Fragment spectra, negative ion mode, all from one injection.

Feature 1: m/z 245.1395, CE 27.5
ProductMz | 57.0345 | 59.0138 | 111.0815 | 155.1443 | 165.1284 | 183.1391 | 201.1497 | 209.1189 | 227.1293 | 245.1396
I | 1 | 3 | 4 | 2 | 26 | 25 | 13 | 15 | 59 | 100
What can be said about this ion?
Tentatively 5-hydroxydodecanedioic acid, O=C(O)CCCCCCC(O)CCCC(=O)O or a related isomer (C12H22O5, [M-H]-).
Structure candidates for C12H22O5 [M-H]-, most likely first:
- 5-hydroxydodecanedioic acid, O=C(O)CCCCCCC(O)CCCC(=O)O, p=0.20
- 6-hydroxydodecanedioic acid, O=C(O)CCCCCC(O)CCCCC(=O)O, p=0.16
- 4-hydroxydodecanedioic acid, O=C(O)CCCCCCCC(O)CCC(=O)O (in silico), p=0.06
- not listed, p=0.58

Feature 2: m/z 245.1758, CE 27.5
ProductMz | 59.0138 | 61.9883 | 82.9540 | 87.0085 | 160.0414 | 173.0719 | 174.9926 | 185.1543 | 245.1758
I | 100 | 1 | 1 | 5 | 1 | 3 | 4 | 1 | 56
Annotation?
C13H25O4-; most likely C13H26O4 as [M-H]-. No structure assigned.
Structure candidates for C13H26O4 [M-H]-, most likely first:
- 3,13-dihydroxytridecanoic acid, O=C(O)CC(O)CCCCCCCCCCO, p=0.12
- 3,12-dihydroxytridecanoic acid, CC(O)CCCCCCCCC(O)CC(=O)O, p=0.07
- not listed, p=0.81

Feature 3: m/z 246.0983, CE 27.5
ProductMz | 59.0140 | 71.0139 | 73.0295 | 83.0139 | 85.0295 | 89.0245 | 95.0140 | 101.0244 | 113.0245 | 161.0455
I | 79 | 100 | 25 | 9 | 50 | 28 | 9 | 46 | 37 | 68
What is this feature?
[M-H]- of C10H17NO6; probably Linamarin, CC(C)(C#N)OC1OC(CO)C(O)C(O)C1O or a near isomer. Class: Organooxygen compounds.
Structure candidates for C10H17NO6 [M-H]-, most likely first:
- Linamarin, CC(C)(C#N)OC1OC(CO)C(O)C(O)C1O, p=0.78
- N#CCCCOC1(CO)OCC(O)C(O)C1O, p=0.05
- not listed, p=0.17

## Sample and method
Study organism: Manihot esculenta
MS platform: Q Exactive
Data set: Reference metabolome of Manihot esculenta, several tissues, redundant spectra removed
